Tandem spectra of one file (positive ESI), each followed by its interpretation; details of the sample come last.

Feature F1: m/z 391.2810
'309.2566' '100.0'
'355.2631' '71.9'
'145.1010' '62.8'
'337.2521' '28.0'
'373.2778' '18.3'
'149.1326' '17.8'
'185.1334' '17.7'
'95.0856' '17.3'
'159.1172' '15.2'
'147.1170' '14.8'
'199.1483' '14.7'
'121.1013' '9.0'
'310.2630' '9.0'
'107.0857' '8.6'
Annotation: C24H39O4+; most likely C24H38O4 as [M+H]+. No structure assigned. Likely class: Steroids and steroid derivatives. (p = 0.91). RT = 324 s.
Peaks: 95.0856 C7H11+; 107.0857 C8H11+; 121.1013 C9H13+; 145.1010 C11H13+; 147.1170 C11H15+; 149.1326 C11H17+; 159.1172 C12H15+; 199.1483 C15H19+ (C9H20O4 lost); 309.2566 C23H33+ (CH6O4 lost); 337.2521 C24H33O+ (3 H2O lost); 355.2631 C24H35O2+ (2 H2O lost)
Chance of each structure for C24H38O4 [M+H]+: Apocholic acid, CC(CCC(=O)O)C1CCC2=C3CCC4CC(O)CCC4(C)C3CC(O)C21C 0.30; CC(CCC(=O)O)C1CCC2C3CCC4CCCCC4(C)C3C(=O)C(O)C12C 0.08; 3beta-Hydroxy-11-oxo-5beta-cholan-24-oic Acid, CC(CCC(=O)O)C1CCC2C3CCC4CC(O)CCC4(C)C3C(=O)CC12C 0.06; 3a,7k-chenodeoxy-cholic-acid, CC(CCC(=O)O)C1CCC2C3C(=O)CC4CC(O)CCC4(C)C3CCC12C 0.04; not listed 0.52

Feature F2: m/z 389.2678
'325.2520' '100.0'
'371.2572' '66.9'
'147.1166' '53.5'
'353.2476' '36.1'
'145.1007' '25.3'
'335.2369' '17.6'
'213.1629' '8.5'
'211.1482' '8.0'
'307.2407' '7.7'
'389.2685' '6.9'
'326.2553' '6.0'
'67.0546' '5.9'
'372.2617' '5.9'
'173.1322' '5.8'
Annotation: [M+H]+ of C24H36O4; best candidate, uncertain: 3,12-Diketocholanic acid, CC(CCC(=O)O)C1CCC2C3CCC4CC(=O)CCC4(C)C3CC(=O)C12C. Likely class: Steroids and steroid derivatives. (p = 0.52). RT = 331 s.
Peaks: 67.0546 C5H7+; 145.1007 C11H13+; 147.1166 C11H15+; 173.1322 C13H17+; 211.1482 C16H19+ (C8H18O4 lost); 213.1629 C16H21+ (C8H16O4 lost); 307.2407 C23H31+ (CH6O4 lost); 325.2520 C23H33O+ (CH2O2 + H2O lost); 335.2369 C24H31O+ (3 H2O lost); 353.2476 C24H33O2+ (2 H2O lost); 371.2572 C24H35O3+ (H2O lost); 389.2685 C24H37O4+ precursor
Chance of each structure for C24H36O4 [M+H]+: 3,12-Diketocholanic acid, CC(CCC(=O)O)C1CCC2C3CCC4CC(=O)CCC4(C)C3CC(=O)C12C 0.52; 3,7-Diketocholanic acid, CC(CCC(=O)O)C1CCC2C3C(=O)CC4CC(=O)CCC4(C)C3CCC12C 0.04; not listed 0.44

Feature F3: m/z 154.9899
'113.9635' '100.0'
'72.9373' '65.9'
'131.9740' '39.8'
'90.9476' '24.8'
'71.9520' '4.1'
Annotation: Reads as inorganic or metal-containing ion. (p = 0.80). RT = 312 s

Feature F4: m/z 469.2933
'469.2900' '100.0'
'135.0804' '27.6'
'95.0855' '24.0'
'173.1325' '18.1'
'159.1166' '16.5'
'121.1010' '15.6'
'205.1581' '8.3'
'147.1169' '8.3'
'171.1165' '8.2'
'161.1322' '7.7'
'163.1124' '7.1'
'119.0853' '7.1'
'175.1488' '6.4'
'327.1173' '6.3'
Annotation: By mass alone: 173.1325 C13H17+, 171.1165 C13H15+, 163.1124 C11H15O+, 161.1322 C12H17+, 159.1166 C12H15+, 147.1169 C11H15+, 135.0804 C9H11O+, 121.1010 C9H13+, 119.0853 C9H11+, 95.0855 C7H11+. RT = 311 s

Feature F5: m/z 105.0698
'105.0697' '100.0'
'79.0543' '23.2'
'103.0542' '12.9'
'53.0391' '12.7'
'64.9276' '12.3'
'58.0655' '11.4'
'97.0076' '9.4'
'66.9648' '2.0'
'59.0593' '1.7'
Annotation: Ion formula C8H9+; adduct and structure open. A better scan would help confirm this. RT = 318 s

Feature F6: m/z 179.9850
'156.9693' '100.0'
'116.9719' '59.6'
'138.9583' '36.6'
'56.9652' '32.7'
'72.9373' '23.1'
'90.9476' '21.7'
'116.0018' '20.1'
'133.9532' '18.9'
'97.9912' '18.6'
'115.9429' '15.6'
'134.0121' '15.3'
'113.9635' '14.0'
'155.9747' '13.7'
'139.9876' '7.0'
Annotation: Probably not a sample metabolite as such: iron adduct ion, FeC5H6N3O+. (p = 0.94). RT = 339 s

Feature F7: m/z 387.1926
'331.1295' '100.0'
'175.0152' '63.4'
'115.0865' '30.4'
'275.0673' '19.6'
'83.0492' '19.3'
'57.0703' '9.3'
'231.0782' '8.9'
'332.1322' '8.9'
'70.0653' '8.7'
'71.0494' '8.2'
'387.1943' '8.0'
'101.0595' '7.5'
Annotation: Best ion formula, uncertain: C21H27N2O5+. A better scan would help confirm this. (p = 0.70). RT = 328 s.
Peaks: 57.0703 C4H9+; 70.0653 C4H8N+; 71.0494 C4H7O+; 83.0492 C5H7O+; 101.0595 C5H9O2+; 115.0865 C5H11N2O+; 275.0673 C13H11N2O5+ (C8H16 lost); 331.1295 C17H19N2O5+ (C4H8 lost); 387.1943 C21H27N2O5+ precursor

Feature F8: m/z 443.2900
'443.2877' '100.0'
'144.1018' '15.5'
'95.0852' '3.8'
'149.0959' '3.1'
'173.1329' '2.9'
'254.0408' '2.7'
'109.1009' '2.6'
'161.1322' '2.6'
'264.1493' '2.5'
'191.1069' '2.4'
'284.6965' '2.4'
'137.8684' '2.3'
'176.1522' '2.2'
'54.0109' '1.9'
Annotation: Best ion formula, uncertain: C26H39N2O4+. (p = 0.76). RT = 316 s.
Peaks: 95.0852 C7H11+; 109.1009 C8H13+; 144.1018 C7H14NO2+; 149.0959 C10H13O+; 161.1322 C12H17+; 173.1329 C13H17+; 191.1069 C12H15O2+; 264.1493 C19H20O+•; 443.2877 C26H39N2O4+ precursor

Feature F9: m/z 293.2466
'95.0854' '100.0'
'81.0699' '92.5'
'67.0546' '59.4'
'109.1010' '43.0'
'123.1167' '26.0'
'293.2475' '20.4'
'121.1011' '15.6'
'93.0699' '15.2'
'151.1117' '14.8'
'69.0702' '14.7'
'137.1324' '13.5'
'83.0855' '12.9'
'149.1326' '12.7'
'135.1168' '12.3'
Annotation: Tentatively the lipid FA 18:3 methyl ester (C19H32O2, [M+H]+). (p = 0.84). RT = 324 s.
Peaks: 67.0546 C5H7+; 69.0702 C5H9+; 81.0699 C6H9+; 83.0855 C6H11+; 93.0699 C7H9+; 95.0854 C7H11+ (C12H22O2 lost); 109.1010 C8H13+ (C11H20O2 lost); 121.1011 C9H13+ (C10H20O2 lost); 123.1167 C9H15+ (C10H18O2 lost); 135.1168 C10H15+ (C9H18O2 lost); 137.1324 C10H17+ (C9H16O2 lost); 149.1326 C11H17+ (C8H16O2 lost); 151.1117 C10H15O+ (C9H18O lost); 293.2475 C19H33O2+ precursor

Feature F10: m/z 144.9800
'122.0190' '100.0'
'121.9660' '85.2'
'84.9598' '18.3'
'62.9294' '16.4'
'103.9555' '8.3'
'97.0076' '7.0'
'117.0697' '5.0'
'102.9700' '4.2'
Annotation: Reads as inorganic or metal-containing ion. (p = 0.80). RT = 330 s

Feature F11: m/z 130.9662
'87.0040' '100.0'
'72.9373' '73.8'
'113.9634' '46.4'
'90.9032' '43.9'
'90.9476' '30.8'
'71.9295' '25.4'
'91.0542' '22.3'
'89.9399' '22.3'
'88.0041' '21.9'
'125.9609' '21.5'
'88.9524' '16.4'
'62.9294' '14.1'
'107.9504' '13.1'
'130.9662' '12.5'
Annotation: Reads as inorganic or metal-containing ion. (p = 0.80). RT = 329 s

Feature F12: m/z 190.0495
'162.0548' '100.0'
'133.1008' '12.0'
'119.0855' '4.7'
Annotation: [M+H]+ of C10H7NO3; best candidate, uncertain: Kynurenic acid, O=C(O)c1cc(=O)c2ccccc2[nH]1. (p = 0.55). RT = 335 s.
Peaks: 162.0548 C9H8NO2+ (CO lost)
Chance of each structure for C10H7NO3 [M+H]+: Kynurenic acid, O=C(O)c1cc(=O)c2ccccc2[nH]1 0.55; not listed 0.45

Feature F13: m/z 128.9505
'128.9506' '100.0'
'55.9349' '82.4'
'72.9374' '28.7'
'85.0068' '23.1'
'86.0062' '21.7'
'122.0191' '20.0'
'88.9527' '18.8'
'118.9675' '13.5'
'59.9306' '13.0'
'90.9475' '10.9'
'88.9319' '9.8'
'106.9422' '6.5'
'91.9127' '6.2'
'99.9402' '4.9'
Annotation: Reads as inorganic or metal-containing ion. (p = 0.80). RT = 337 s

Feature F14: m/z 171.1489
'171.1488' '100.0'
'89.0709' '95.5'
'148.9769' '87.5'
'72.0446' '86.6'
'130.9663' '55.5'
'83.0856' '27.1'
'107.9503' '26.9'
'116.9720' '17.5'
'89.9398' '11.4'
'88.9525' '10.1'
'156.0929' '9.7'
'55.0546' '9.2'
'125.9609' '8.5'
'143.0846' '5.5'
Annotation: [M+H]+ of C9H18N2O; best candidate, uncertain: 3-Cyclohexyl-1,1-dimethylurea, CN(C)C(=O)NC1CCCCC1. RT = 319 s

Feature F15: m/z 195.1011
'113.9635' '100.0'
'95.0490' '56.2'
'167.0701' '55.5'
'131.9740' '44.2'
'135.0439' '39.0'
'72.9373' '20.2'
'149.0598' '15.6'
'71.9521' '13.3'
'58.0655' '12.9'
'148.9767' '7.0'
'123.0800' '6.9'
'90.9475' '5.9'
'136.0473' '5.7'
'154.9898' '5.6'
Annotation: C11H15O3+; most likely C11H14O3 as [M+H]+. No structure assigned. RT = 334 s

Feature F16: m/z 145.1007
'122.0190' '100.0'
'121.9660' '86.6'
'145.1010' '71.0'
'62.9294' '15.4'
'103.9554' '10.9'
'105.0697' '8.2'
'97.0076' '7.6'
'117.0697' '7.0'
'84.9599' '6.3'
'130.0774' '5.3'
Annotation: Best ion formula, uncertain: C11H13+. Possibly formed in the source. Some main peaks are unassigned, so the spectrum may be mixed. RT = 327 s

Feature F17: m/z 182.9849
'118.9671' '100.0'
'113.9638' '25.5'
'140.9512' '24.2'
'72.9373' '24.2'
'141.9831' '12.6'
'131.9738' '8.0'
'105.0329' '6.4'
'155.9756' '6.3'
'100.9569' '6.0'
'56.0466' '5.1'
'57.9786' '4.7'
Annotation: Reads as inorganic or metal-containing ion. (p = 0.80). RT = 329 s

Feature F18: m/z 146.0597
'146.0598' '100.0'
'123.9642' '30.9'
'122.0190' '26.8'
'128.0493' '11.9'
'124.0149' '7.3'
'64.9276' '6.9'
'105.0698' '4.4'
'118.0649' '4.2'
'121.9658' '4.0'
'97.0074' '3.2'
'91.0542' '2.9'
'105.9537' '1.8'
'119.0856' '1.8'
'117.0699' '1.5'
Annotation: Ion formula C9H8NO+; adduct and structure open. RT = 335 s

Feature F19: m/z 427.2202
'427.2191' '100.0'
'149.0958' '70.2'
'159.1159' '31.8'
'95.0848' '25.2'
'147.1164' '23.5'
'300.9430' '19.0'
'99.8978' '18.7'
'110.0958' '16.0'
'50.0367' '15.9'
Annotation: By mass alone: 159.1159 C12H15+, 147.1164 C11H15+, 110.0958 C7H12N+, 95.0848 C7H11+. RT = 332 s

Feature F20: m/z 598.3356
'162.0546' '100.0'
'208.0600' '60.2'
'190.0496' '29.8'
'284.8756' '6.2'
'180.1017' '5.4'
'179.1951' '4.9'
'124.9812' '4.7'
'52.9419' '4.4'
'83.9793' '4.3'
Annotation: Tentative formulas, best first: C34H48NO8+ 0.44. RT = 314 s

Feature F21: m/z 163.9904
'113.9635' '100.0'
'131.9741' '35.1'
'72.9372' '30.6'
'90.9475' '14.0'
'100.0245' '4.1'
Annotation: Reads as inorganic or metal-containing ion. (p = 0.80). RT = 330 s

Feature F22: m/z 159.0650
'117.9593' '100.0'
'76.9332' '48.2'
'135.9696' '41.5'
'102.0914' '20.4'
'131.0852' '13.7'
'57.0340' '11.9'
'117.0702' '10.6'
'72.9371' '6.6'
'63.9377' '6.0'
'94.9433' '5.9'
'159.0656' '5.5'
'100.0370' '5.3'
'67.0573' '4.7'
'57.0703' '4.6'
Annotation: Reads as inorganic or metal-containing ion. A better scan would help confirm this. (p = 0.78). RT = 337 s

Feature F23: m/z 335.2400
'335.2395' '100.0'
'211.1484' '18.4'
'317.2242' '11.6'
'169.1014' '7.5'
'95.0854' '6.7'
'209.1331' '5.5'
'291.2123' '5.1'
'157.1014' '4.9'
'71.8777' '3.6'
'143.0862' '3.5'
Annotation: By mass alone: 95.0854 C7H11+. RT = 331 s

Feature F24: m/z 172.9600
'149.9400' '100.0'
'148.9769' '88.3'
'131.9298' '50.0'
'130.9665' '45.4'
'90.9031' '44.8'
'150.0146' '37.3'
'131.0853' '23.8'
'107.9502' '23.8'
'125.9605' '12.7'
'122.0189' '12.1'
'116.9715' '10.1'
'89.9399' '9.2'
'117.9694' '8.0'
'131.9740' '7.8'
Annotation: Reads as inorganic or metal-containing ion. (p = 0.80). RT = 340 s

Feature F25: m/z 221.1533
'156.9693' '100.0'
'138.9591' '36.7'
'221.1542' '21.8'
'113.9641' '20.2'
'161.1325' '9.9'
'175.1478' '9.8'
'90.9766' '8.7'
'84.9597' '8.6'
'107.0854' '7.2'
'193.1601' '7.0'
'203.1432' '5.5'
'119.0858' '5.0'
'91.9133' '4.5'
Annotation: Best ion formula, uncertain: C14H21O2+. Some main peaks are unassigned, so the spectrum may be mixed. RT = 340 s

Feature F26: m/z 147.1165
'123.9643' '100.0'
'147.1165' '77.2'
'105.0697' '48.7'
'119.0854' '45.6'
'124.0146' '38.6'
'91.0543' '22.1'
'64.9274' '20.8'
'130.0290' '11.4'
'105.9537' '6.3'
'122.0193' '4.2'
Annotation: Best ion formula, uncertain: C11H15+. RT = 310 s

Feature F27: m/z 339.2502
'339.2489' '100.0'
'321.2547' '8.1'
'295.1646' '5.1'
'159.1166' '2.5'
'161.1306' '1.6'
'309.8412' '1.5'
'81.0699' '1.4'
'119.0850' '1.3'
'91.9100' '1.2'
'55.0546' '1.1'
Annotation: Ion formula C18H36NaO4+; adduct and structure open. A better scan would help confirm this. RT = 310 s

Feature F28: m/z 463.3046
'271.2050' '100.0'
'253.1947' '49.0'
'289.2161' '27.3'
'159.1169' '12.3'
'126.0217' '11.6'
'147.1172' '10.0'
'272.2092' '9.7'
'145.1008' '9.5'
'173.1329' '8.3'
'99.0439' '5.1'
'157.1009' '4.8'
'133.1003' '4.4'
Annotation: C27H43O6+; most likely C27H42O6 as [M+H]+. No structure assigned. (p = 0.84). RT = 314 s.
Peaks: 99.0439 C5H7O2+; 133.1003 C10H13+; 145.1008 C11H13+; 147.1172 C11H15+; 157.1009 C12H13+; 159.1169 C12H15+; 173.1329 C13H17+; 253.1947 C19H25+; 271.2050 C19H27O+ (C8H16O5 lost); 289.2161 C19H29O2+ (C8H14O4 lost)

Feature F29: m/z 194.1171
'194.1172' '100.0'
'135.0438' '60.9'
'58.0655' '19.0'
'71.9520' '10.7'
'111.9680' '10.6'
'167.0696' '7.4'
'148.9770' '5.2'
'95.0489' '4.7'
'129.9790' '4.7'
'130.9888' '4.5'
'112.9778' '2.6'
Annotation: C11H16NO2+; most likely C11H16NO2 as [M]+. No structure assigned. (p = 0.79). RT = 336 s.
Peaks: 58.0655 C3H8N+ (C8H8O2 lost); 95.0489 C6H7O+ (C5H9NO lost); 135.0438 C8H7O2+ (C3H9N lost); 194.1172 C11H16NO2+ precursor
Chance of each structure for C11H16NO2 [M]+: (4-carboxyphenyl)methyl-trimethylazanium, C[N+](C)(C)Cc1ccc(C(=O)O)cc1 0.48; (3-carboxyphenyl)methyl-trimethylazanium, C[N+](C)(C)Cc1cccc(C(=O)O)c1 0.03; not listed 0.49

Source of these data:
Organism: Mus musculus
MS platform: Q Exactive
Preparation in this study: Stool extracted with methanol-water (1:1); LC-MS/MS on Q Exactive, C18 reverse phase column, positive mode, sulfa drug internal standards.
Material: stool
Latitude and longitude as deposited: 42.06 N, 87.67 W
Treatment: MV
Method: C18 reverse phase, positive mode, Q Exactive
Strain: C57BL/6N
Time: surgery
Sleep: ad libitum
Extract: methanol-water (1:1)
Project: ONR Primary - Stool
